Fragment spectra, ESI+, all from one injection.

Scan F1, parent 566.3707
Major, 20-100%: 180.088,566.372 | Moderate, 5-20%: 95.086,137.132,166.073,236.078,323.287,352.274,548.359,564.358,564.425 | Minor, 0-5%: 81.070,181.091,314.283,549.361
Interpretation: Neutral losses: H2O to 548.359. Low-mass fragments fit 95.086 C7H11+, 81.070 C6H9+. It comes off at 627 s.

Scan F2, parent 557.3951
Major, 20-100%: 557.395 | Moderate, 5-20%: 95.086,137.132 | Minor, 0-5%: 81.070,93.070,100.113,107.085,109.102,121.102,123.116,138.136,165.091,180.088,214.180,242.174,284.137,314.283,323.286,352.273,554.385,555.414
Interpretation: Low-mass fragments fit 109.102 C8H13+, 107.085 C8H11+, 100.113 C6H14N+, 95.086 C7H11+, 93.070 C7H9+, 81.070 C6H9+. Tentative formulas, best first: C33H53N2O5+ (82% of fragment height). It comes off at 630 s.

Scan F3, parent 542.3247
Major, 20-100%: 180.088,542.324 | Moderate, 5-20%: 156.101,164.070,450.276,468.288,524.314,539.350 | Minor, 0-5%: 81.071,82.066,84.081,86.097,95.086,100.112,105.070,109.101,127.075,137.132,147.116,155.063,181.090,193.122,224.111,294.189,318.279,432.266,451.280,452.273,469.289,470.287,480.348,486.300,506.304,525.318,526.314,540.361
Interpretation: Ion formula probably C28H49NO7P+. It comes off at 631 s.

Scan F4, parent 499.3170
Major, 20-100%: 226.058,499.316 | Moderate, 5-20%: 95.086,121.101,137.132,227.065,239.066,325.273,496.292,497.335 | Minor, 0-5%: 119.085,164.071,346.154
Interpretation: Low-mass fragments fit 119.085 C9H11+, 95.086 C7H11+. Tentative formulas, best first: C29H43N2O5+ (92% of fragment height). It comes off at 647 s.

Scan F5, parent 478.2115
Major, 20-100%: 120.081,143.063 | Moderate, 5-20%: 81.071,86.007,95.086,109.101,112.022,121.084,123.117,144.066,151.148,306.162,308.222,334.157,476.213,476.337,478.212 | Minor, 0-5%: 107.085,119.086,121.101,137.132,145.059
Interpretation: Low-mass fragments fit 151.148 C11H19+, 120.081 C8H10N+, 109.101 C8H13+, 95.086 C7H11+, 81.071 C6H9+. Possible markers: 120.081 (phenylalanine immonium). It comes off at 654 s.

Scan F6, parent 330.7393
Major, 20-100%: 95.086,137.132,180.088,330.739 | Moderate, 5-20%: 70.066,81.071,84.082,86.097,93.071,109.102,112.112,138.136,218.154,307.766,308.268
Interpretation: Low-mass fragments fit 112.112 C7H14N+, 109.102 C8H13+, 95.086 C7H11+, 93.071 C7H9+, 86.097 C5H12N+, 84.082 C5H10N+, 81.071 C6H9+, 70.066 C4H8N+. Possible markers: 86.097 (leucine or isoleucine immonium), 70.066 (proline immonium). It comes off at 655 s.

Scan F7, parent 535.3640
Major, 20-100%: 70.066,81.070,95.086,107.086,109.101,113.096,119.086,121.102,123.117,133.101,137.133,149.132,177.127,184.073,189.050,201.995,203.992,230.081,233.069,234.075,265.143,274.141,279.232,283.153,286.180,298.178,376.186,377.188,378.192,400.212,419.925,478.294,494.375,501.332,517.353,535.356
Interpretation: Neutral losses: H2O to 517.353. Low-mass fragments fit 119.086 C9H11+, 109.101 C8H13+, 107.086 C8H11+, 95.086 C7H11+, 81.070 C6H9+, 70.066 C4H8N+. Possible markers: 70.066 (proline immonium). Tentative formulas, best first: C32H47N4O3+ (86% of fragment height). It comes off at 673 s.

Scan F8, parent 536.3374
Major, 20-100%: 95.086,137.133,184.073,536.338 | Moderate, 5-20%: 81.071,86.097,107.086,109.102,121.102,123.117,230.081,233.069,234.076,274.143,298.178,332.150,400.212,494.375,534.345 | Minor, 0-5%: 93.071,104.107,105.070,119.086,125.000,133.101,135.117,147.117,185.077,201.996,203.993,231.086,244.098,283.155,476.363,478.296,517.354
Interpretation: Low-mass fragments fit 147.117 C11H15+, 119.086 C9H11+, 109.102 C8H13+, 107.086 C8H11+, 105.070 C8H9+, 104.107 C5H14NO+, 95.086 C7H11+, 93.071 C7H9+, 86.097 C5H12N+, 81.071 C6H9+. Tentative formulas, best first: C33H46NO5+ (92% of fragment height). It comes off at 675 s.

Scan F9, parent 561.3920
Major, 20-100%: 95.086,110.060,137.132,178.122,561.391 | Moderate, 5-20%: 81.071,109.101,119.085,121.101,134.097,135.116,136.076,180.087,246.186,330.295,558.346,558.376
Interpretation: Low-mass fragments fit 134.097 C9H12N+, 119.085 C9H11+, 109.101 C8H13+, 95.086 C7H11+, 81.071 C6H9+. Tentative formulas, best first: C32H53N2O6+ (85% of fragment height). It comes off at 683 s.

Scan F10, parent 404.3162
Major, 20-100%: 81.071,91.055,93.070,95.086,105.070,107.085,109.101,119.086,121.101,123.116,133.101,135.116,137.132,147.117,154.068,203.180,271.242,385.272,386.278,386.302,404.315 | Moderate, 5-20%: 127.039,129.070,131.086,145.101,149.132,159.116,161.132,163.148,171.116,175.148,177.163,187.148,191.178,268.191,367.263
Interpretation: The ion is C25H42NO3+. It comes off at 685 s.
Peak formulas, by exact mass: 81.071 = C6H9+ | 91.055 = C7H7+ | 93.070 = C7H9+ | 95.086 = C7H11+ | 105.070 = C8H9+ | 107.085 = C8H11+ | 109.101 = C8H13+ | 119.086 = C9H11+ | 127.039 = C6H7O3+ | 129.070 = C10H9+ | 131.086 = C10H11+ | 145.101 = C11H13+ | 147.117 = C11H15+ | 149.132 = C11H17+ | 159.116 = C12H15+ | 161.132 = C12H17+ | 163.148 = C12H19+ | 171.116 = C13H15+ | 175.148 = C13H19+ | 177.163 = C13H21+ | 187.148 = C14H19+ | 191.178 = C14H23+ | 203.180 = C15H23+ | 268.191 = C15H26NO3+ | 271.242 = C20H31+ | 386.302 = C25H40NO2+ | 404.315 = C25H42NO3+ precursor

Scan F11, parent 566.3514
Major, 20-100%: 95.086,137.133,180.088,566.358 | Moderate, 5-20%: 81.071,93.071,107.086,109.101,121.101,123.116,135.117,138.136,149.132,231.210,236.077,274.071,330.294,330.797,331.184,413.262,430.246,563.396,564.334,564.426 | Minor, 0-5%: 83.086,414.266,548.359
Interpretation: Low-mass fragments fit 149.132 C11H17+, 109.101 C8H13+, 107.086 C8H11+, 95.086 C7H11+, 93.071 C7H9+, 83.086 C6H11+, 81.071 C6H9+. It comes off at 694 s.

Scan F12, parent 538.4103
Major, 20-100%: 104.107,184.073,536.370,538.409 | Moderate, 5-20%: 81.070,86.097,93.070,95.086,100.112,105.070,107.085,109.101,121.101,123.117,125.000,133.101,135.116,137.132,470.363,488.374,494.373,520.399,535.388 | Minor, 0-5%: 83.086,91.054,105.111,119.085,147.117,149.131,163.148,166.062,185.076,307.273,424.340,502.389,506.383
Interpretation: Low-mass fragments fit 109.101 C8H13+, 107.085 C8H11+, 105.070 C8H9+, 104.107 C5H14NO+, 100.112 C6H14N+, 95.086 C7H11+, 93.070 C7H9+, 86.097 C5H12N+, 81.070 C6H9+. Possible markers: 104.107 (choline). It comes off at 697 s.

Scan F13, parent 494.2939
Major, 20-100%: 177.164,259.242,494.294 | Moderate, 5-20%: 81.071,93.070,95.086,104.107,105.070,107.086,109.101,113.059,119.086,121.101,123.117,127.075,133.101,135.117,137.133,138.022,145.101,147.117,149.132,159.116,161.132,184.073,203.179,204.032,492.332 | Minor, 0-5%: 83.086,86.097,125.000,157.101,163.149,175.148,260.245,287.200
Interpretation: Low-mass fragments fit 163.149 C12H19+, 161.132 C12H17+, 157.101 C12H13+, 149.132 C11H17+, 147.117 C11H15+, 145.101 C11H13+, 119.086 C9H11+, 109.101 C8H13+, 107.086 C8H11+, 105.070 C8H9+, 104.107 C5H14NO+, 95.086 C7H11+, 93.070 C7H9+, 86.097 C5H12N+, 83.086 C6H11+, 81.071 C6H9+. Possible markers: 104.107 (choline). Tentative formulas, best first: C27H44NO5S+ (95% of fragment height). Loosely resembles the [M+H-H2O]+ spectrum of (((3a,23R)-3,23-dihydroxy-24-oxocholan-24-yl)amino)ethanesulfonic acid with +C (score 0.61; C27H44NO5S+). It comes off at 701 s.

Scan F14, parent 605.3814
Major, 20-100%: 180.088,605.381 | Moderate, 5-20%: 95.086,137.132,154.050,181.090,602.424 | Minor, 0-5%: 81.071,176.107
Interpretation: Low-mass fragments fit 95.086 C7H11+. It comes off at 703 s.

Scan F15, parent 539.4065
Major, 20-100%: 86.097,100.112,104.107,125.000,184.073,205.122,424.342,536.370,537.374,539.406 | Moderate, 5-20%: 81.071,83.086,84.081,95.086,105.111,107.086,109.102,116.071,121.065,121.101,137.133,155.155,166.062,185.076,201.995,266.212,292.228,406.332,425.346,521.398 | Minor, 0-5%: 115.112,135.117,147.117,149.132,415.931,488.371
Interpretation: Low-mass fragments fit 155.155 C9H19N2+, 116.071 C5H10NO2+, 109.102 C8H13+, 107.086 C8H11+, 104.107 C5H14NO+, 100.112 C6H14N+, 95.086 C7H11+, 86.097 C5H12N+, 84.081 C5H10N+, 83.086 C6H11+, 81.071 C6H9+. Possible markers: 104.107 (choline). It comes off at 703 s.

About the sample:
Source: Tethya (sponge)
Sample: extract: dichloromethane-methanol (1:1); material: frozen sponge tissue; method: C18 reversed phase, positive ESI, Bruker ImpactII Qq-TOF; setting: Solomon Islands
Title: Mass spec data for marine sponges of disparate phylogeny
Tags: Marine sponge, Natural products
